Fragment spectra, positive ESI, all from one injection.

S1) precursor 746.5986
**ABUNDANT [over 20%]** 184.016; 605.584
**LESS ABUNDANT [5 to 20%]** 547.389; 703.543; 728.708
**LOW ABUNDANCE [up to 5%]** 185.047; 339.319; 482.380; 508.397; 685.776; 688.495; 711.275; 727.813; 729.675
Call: Tentative formulas, best first: C42H86NO5P2+ 0.15. Elutes at 86.6 min.

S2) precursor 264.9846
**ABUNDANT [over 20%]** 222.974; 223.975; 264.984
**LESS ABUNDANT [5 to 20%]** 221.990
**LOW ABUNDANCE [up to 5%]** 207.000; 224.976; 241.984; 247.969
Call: Likely inorganic or metal-containing ion. Estimated probability 0.80. Elutes at 86.8 min.

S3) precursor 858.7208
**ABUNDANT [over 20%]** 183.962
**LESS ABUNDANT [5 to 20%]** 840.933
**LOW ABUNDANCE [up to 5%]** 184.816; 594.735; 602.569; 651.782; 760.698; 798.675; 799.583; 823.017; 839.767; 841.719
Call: Ion formula probably C50H99NO7P+. The selected precursor is its M+2 isotope peak. Elutes at 87.7 min.

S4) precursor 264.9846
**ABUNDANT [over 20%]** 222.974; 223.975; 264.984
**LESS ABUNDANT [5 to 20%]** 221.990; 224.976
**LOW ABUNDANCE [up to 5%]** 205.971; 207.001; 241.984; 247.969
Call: Likely inorganic or metal-containing ion. Estimated probability 0.80. Elutes at 87.9 min.

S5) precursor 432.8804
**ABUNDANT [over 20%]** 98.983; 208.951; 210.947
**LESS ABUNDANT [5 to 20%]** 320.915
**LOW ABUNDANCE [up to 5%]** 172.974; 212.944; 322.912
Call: Likely inorganic or metal-containing ion. Estimated probability 0.80. Elutes at 87.9 min.

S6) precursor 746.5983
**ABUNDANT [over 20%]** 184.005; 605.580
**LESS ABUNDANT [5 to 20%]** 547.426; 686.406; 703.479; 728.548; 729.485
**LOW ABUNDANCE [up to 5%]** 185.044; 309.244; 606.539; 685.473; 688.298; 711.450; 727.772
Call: Tentative formulas, best first: C42H86NO5P2+ 0.08. Neutral losses: C2H8NO4P to 605.580. Elutes at 88.6 min.

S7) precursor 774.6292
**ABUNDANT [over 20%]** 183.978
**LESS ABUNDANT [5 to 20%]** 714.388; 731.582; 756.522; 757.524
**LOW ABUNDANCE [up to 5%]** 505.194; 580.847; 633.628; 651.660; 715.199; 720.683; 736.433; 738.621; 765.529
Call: Ion formula probably C44H87NO7P+. The selected precursor is its M+2 isotope peak. Elutes at 88.6 min.

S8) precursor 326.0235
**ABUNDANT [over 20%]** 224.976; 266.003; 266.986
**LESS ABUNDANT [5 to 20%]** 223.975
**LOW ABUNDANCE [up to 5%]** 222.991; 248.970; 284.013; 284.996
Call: Likely inorganic or metal-containing ion. Estimated probability 0.80. Elutes at 88.8 min.

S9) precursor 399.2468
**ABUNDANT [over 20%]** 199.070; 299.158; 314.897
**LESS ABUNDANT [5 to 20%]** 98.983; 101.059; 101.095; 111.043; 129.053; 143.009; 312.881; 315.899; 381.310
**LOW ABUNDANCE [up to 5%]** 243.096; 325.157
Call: No annotation. Elutes at 89.0 min.

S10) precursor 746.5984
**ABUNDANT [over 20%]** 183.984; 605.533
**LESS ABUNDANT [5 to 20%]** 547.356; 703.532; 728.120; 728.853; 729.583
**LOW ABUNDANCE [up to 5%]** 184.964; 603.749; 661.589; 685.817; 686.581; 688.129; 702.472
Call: Tentative formulas, best first: C42H86NO5P2+ 0.12. Elutes at 89.6 min.

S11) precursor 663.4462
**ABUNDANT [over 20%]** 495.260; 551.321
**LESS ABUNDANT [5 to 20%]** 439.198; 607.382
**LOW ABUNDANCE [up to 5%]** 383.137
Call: Tentative formulas, best first: C38H63O9+ 0.72. If right, neutral C38H62O9, [M+H]+. If C38H63O9+: fragments: 607.382 C34H55O9+, 551.321 C30H47O9+, 495.260 C26H39O9+, 439.198 C22H31O9+. Neutral losses: C4H8 to 607.382. Elutes at 89.7 min.

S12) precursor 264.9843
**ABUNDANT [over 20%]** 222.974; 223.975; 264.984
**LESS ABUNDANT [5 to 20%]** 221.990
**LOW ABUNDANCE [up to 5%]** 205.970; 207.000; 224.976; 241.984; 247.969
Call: Likely inorganic or metal-containing ion. Estimated probability 0.80. Elutes at 89.9 min.

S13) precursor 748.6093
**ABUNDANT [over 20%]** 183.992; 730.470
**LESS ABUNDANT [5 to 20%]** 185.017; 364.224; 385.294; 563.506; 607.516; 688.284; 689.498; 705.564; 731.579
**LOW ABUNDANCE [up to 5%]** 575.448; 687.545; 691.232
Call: Ion formula probably C45H82NO7+. Some main peaks are unassigned, so the spectrum may be mixed. Elutes at 90.1 min.

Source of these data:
Source: Homo sapiens
Acquired on: LTQ Orbitrap Velos
Sample: material: cultured lung cells, lipid extract; strain: Calu-3; treatment: pandemic H1N1 influenza virus (Cal04); time: 24 h; extract: MPLEx chloroform/methanol, organic phase (lipids); method: lipidomics LC-MS/MS, positive mode, C18 column, LTQ Orbitrap Velos
Title: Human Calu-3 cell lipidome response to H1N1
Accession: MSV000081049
